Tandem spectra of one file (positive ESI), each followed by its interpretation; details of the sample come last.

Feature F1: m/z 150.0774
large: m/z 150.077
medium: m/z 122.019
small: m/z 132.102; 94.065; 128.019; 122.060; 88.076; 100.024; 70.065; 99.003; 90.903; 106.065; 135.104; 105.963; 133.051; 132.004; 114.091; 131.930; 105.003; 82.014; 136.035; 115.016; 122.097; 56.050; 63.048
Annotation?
The ion is C6H8N5+. A better scan would help confirm this. Eluted at 17 s.

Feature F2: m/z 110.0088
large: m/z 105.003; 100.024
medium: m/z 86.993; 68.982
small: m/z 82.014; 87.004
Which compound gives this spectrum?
Likely magnesium adduct ion: MgC3H4NO2+. (p = 0.96). Eluted at 15 s.

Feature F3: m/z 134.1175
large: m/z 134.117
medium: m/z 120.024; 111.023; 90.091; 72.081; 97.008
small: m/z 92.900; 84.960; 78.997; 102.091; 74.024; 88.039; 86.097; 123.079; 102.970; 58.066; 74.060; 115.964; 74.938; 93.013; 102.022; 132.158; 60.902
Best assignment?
C6H16NO2+; most likely C6H15NO2 as [M+H]+. No structure assigned. Eluted at 19 s.

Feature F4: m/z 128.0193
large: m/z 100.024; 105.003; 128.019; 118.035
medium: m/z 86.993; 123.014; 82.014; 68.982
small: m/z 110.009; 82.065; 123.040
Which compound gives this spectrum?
Likely magnesium adduct ion: MgC3H6NO3+. (p = 0.73). Eluted at 15 s.

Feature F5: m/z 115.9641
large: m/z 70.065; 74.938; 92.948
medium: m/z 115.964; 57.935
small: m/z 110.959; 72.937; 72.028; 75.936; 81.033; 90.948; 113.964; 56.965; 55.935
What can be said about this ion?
Likely nickel adduct ion: NiC2H4NO+. (p = 0.77). Eluted at 14 s.

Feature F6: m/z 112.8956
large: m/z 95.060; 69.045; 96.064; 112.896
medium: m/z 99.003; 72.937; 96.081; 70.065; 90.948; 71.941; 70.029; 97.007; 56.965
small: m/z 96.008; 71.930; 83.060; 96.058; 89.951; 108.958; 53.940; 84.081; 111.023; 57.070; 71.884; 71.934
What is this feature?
No confident match or formula. Eluted at 18 s.

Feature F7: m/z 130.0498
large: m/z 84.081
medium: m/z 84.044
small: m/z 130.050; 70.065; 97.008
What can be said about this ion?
The ion is C5H8NO3+. Much of the strong signal is not assigned to this ion. Eluted at 16 s.

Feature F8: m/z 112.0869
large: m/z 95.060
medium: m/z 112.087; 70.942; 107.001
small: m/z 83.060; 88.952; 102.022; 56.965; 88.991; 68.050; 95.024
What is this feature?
[M+H]+ of C5H9N3, probably Histamine, NCCc1c[nH]cn1. Class: Organonitrogen compounds. (p = 0.85). Eluted at 18 s.
Ranked candidates for C5H9N3 [M+H]+: Histamine, NCCc1c[nH]cn1: 0.85 | none of these: 0.15
Fragment ions: 83.060 = C4H7N2+ (loss of CH3N) | 95.060 = C5H7N2+ (loss of NH3) | 112.087 = precursor

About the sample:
Source given for the study: environmental samples
Acquired on: Q Exactive
Method: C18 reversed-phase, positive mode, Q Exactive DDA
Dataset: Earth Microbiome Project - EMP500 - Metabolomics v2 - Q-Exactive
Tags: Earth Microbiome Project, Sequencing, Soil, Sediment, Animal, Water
